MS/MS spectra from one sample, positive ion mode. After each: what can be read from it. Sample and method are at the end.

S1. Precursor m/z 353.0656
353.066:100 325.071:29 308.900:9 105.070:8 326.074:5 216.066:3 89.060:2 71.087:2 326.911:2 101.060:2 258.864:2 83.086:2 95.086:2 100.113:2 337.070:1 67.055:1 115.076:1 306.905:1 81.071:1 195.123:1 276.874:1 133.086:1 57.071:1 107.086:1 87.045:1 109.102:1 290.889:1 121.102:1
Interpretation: Losses from the precursor: CO to 325.071. Small ions: 105.070 C8H9+, 95.086 C7H11+, 89.060 C4H9O2+, 83.086 C6H11+, 71.087 C5H11+. Candidate ion formulas, none certain: C19H13O7+ (score 0.55, explains 59%). tR 790 s.

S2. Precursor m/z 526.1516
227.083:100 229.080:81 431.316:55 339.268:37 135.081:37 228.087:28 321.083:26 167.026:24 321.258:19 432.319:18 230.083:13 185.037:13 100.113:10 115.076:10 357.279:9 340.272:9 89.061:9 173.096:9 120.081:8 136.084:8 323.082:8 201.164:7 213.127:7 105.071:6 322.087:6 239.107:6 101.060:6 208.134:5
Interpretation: Small ions: 120.081 C8H10N+, 105.071 C8H9+, 101.060 C5H9O2+, 100.113 C6H14N+, 89.061 C4H9O2+. tR 791 s.

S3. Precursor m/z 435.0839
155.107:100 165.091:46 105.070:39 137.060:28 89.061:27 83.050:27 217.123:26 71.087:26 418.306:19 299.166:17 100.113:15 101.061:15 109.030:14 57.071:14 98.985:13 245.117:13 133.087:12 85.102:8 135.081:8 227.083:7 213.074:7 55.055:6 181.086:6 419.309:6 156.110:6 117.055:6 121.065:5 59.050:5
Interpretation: Small ions: 135.081 C9H11O+, 133.087 C6H13O3+, 121.065 C8H9O+, 117.055 C5H9O3+, 109.030 C6H5O2+, 105.070 C8H9+, 101.061 C5H9O2+, 100.113 C6H14N+, 89.061 C4H9O2+, 85.102 C6H13+, 83.050 C5H7O+, 71.087 C5H11+, 57.071 C4H9+. tR 791 s.

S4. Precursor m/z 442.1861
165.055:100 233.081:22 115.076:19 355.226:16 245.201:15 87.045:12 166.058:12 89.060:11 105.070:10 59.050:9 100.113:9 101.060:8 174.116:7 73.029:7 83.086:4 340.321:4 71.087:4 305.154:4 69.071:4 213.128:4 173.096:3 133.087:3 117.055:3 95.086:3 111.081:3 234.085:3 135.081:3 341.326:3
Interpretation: Ion formula probably C24H28NO7+. tR 791 s.
Fragment ions: m/z 59.050 C3H7O+; m/z 73.029 C3H5O2+; m/z 83.086 C6H11+; m/z 87.045 C4H7O2+; m/z 100.113 C6H14N+; m/z 101.060 C5H9O2+; m/z 105.070 C8H9+; m/z 115.076 C6H11O2+; m/z 165.055 C9H9O3+; m/z 233.081 C13H13O4+

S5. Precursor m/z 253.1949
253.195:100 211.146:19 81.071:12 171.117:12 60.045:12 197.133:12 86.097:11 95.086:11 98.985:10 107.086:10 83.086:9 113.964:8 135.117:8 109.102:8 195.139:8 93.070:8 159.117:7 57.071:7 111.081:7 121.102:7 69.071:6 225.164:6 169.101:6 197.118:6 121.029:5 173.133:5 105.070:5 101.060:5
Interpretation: Losses from the precursor: C2H4 to 225.164, C4H8 to 197.133. Small ions: 173.133 C13H17+, 171.117 C13H15+, 169.101 C13H13+, 159.117 C12H15+, 135.117 C10H15+, 121.102 C9H13+, 109.102 C8H13+, 107.086 C8H11+, 105.070 C8H9+, 95.086 C7H11+, 93.070 C7H9+, 83.086 C6H11+, 81.071 C6H9+, 69.071 C5H9+, 57.071 C4H9+. tR 794 s.

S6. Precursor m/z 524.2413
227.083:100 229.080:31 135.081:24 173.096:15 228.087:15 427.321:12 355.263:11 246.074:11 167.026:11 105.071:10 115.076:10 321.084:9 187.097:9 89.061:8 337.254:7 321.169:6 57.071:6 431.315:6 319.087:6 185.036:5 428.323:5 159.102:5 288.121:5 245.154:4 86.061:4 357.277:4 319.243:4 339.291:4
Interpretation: Small ions: 105.071 C8H9+, 89.061 C4H9O2+, 57.071 C4H9+. Candidate ion formulas, none certain: C26H39NO8P+ (score 0.14, explains 88%). tR 795 s.

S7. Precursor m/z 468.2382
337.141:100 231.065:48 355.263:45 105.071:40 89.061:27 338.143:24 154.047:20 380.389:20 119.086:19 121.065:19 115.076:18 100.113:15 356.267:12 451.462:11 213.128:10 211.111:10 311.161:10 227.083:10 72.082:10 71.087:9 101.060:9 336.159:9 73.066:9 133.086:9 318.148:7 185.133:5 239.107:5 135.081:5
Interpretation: Small ions: 119.086 C9H11+, 115.076 C6H11O2+, 105.071 C8H9+, 101.060 C5H9O2+, 100.113 C6H14N+, 89.061 C4H9O2+, 73.066 C4H9O+, 72.082 C4H10N+, 71.087 C5H11+. tR 798 s.

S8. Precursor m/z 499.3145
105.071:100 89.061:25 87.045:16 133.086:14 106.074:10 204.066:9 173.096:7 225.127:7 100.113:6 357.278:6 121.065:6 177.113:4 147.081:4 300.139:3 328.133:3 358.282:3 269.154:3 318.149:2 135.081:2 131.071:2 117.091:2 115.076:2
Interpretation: Small ions: 121.065 C8H9O+, 105.071 C8H9+, 100.113 C6H14N+, 89.061 C4H9O2+, 87.045 C4H7O2+. tR 798 s.

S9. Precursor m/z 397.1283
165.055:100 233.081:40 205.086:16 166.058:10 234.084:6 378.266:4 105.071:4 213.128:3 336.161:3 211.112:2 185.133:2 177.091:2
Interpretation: Likely formula C22H20O7 ([M+H]+, ion C22H21O7+). tR 799 s.
Fragment ions: m/z 165.055 C9H9O3+; m/z 205.086 C12H13O3+ (C10H8O4 lost); m/z 233.081 C13H13O4+ (C9H8O3 lost)
Ranked candidates for C22H20O7 [M+H]+: CC=CC1=CC2=CC(=O)C(C)(OC(=O)c3c(C)cc(O)cc3OC)C(=O)C2=CO1 0.10; not listed 0.90

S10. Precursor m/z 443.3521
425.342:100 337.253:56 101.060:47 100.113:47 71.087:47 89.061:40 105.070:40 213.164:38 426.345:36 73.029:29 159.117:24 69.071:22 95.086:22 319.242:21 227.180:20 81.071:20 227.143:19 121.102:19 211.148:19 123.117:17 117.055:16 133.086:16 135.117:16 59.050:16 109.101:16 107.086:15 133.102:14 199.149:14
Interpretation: [M+H-2H2O]+ of C29H50O5; a weak lead is CC(C)C(C)OC(=O)CCC(C)C1CCC2C3C(O)CC4CC(O)CCC4(C)C3CC(O)C12C or something close to it. tR 799 s.
Fragment ions: m/z 59.050 C3H7O+; m/z 69.071 C5H9+; m/z 71.087 C5H11+; m/z 73.029 C3H5O2+; m/z 81.071 C6H9+; m/z 95.086 C7H11+; m/z 101.060 C5H9O2+; m/z 105.070 C8H9+; m/z 107.086 C8H11+; m/z 109.101 C8H13+; m/z 117.055 C5H9O3+; m/z 121.102 C9H13+; m/z 123.117 C9H15+; m/z 133.102 C10H13+; m/z 135.117 C10H15+; m/z 159.117 C12H15+; m/z 199.149 C15H19+; m/z 211.148 C16H19+; m/z 213.164 C16H21+; m/z 227.143 C16H19O+; m/z 227.180 C17H23+; m/z 425.342 C29H45O2+ (H2O lost)
Ranked candidates for C29H50O5 [M+H-2H2O]+: CC(C)C(C)OC(=O)CCC(C)C1CCC2C3C(O)CC4CC(O)CCC4(C)C3CC(O)C12C 0.23; CCCCCOC(=O)CCC(C)C1CCC2C3C(O)CC4CC(O)CCC4(C)C3CC(O)C12C 0.16; not listed 0.61

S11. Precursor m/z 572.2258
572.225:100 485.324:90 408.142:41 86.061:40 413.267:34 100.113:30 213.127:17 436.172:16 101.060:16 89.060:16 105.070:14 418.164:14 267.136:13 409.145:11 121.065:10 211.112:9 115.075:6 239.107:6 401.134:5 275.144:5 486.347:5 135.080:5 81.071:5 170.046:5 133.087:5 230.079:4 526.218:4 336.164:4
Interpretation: Small ions: 133.087 C6H13O3+, 105.070 C8H9+, 101.060 C5H9O2+, 100.113 C6H14N+, 89.060 C4H9O2+, 86.061 C4H8NO+, 81.071 C6H9+. tR 799 s.

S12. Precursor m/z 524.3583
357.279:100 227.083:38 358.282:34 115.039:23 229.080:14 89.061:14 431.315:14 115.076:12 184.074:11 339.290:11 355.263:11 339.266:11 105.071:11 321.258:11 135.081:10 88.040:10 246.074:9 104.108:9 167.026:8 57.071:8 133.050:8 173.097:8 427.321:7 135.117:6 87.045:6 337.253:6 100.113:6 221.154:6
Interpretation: Likely formula C29H46O7 ([M+NH4]+, ion C29H50NO7+). tR 800 s.
Fragment ions: m/z 87.045 C4H7O2+; m/z 105.071 C8H9+; m/z 115.039 C5H7O3+; m/z 115.076 C6H11O2+; m/z 133.050 C5H9O4+; m/z 135.081 C9H11O+; m/z 135.117 C10H15+; m/z 173.097 C12H13O+; m/z 184.074 C9H12O4+•; m/z 221.154 C14H21O2+; m/z 339.290 C21H39O3+ (C8H11NO4 lost); m/z 357.279 C24H37O2+ (C5H13NO5 lost); m/z 427.321 C28H43O3+ (CH7NO4 lost); m/z 431.315 C27H43O4+ (C2H7NO3 lost)

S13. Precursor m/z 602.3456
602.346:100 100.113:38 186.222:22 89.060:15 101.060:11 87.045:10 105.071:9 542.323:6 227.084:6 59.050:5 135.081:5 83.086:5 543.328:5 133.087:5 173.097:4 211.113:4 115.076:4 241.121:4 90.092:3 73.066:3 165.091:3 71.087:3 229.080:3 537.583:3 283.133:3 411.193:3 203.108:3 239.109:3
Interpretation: Likely formula C32H53NO7 ([M+K]+, ion C32H53KNO7+). This ion alone may not settle the call. tR 800 s.
Fragment ions: m/z 59.050 C3H7O+; m/z 71.087 C5H11+; m/z 73.066 C4H9O+; m/z 83.086 C6H11+; m/z 87.045 C4H7O2+; m/z 90.092 C4H12NO+; m/z 100.113 C6H14N+; m/z 101.060 C5H9O2+; m/z 105.071 C8H9+; m/z 115.076 C6H11O2+; m/z 135.081 C9H11O+; m/z 165.091 C10H13O2+; m/z 173.097 C12H13O+; m/z 186.222 C12H28N+; m/z 203.108 C13H15O2+; m/z 211.113 C15H15O+; m/z 227.084 C13H16KO+; m/z 239.109 C16H15O2+; m/z 241.121 C11H22KO3+; m/z 411.193 C23H32KO4+ (C9H21NO3 lost); m/z 542.323 C30H49KNO5+ (C2H4O2 lost); m/z 602.346 C32H53KNO7+ precursor

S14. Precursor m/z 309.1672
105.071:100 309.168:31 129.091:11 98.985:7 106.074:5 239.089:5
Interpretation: Likely formula C15H26O5 ([M+Na]+, ion C15H26NaO5+). This ion alone may not settle the call. tR 801 s.
Fragment ions: m/z 105.071 C8H9+; m/z 129.091 C7H13O2+ (C8H13NaO3 lost); m/z 239.089 C10H16NaO5+ (C5H10 lost); m/z 309.168 C15H26NaO5+ precursor

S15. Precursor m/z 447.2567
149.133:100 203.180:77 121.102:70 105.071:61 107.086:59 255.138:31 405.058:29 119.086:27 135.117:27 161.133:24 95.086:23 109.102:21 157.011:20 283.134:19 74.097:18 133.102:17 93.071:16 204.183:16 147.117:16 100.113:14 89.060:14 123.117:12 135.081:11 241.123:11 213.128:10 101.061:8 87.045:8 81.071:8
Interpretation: Small ions: 161.133 C12H17+, 149.133 C11H17+, 147.117 C11H15+, 135.117 C10H15+, 135.081 C9H11O+, 133.102 C10H13+, 123.117 C9H15+, 121.102 C9H13+, 119.086 C9H11+, 109.102 C8H13+, 107.086 C8H11+, 105.071 C8H9+, 101.061 C5H9O2+, 100.113 C6H14N+, 95.086 C7H11+, 93.071 C7H9+, 89.060 C4H9O2+, 87.045 C4H7O2+, 81.071 C6H9+, 74.097 C4H12N+. tR 801 s.

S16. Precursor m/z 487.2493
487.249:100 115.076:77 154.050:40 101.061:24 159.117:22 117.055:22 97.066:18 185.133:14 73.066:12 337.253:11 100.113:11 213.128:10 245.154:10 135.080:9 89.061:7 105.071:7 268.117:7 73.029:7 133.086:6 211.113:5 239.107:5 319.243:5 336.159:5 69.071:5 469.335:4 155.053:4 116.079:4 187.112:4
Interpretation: Small ions: 159.117 C12H15+, 117.055 C5H9O3+, 105.071 C8H9+, 101.061 C5H9O2+, 100.113 C6H14N+, 97.066 C6H9O+, 89.061 C4H9O2+, 73.066 C4H9O+, 73.029 C3H5O2+, 69.071 C5H9+. tR 802 s.

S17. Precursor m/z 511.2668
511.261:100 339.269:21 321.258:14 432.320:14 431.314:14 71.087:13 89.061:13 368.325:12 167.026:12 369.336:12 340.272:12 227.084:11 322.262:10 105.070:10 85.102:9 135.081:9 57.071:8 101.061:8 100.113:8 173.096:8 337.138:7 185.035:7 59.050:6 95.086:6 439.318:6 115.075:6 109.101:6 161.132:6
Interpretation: Small ions: 109.101 C8H13+, 105.070 C8H9+, 101.061 C5H9O2+, 100.113 C6H14N+, 95.086 C7H11+, 89.061 C4H9O2+, 85.102 C6H13+, 71.087 C5H11+, 59.050 C3H7O+, 57.071 C4H9+. tR 803 s.

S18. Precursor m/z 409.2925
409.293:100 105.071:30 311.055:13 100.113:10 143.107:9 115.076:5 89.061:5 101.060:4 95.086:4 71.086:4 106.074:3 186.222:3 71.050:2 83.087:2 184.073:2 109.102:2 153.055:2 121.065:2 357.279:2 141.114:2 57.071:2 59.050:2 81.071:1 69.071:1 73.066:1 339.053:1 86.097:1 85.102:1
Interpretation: Small ions: 121.065 C8H9O+, 109.102 C8H13+, 105.071 C8H9+, 101.060 C5H9O2+, 100.113 C6H14N+, 95.086 C7H11+, 89.061 C4H9O2+, 83.087 C6H11+, 71.086 C5H11+, 71.050 C4H7O+, 59.050 C3H7O+, 57.071 C4H9+. tR 803 s.

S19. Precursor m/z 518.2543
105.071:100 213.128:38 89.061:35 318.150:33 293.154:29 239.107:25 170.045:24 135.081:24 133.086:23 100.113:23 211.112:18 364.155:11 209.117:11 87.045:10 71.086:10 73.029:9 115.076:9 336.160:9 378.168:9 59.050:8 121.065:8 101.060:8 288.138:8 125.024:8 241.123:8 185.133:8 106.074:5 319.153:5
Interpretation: Small ions: 121.065 C8H9O+, 105.071 C8H9+, 101.060 C5H9O2+, 100.113 C6H14N+, 89.061 C4H9O2+, 87.045 C4H7O2+, 73.029 C3H5O2+, 71.086 C5H11+, 59.050 C3H7O+. tR 804 s.

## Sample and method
Source: Fusarium fujikuroi
Acquired on: Q Exactive
Sample metadata: material: culture extract; medium: low-nitrogen ICI medium (6 mM NH4NO3); treatment: unconditioned medium control
Title: Fusarium
MassIVE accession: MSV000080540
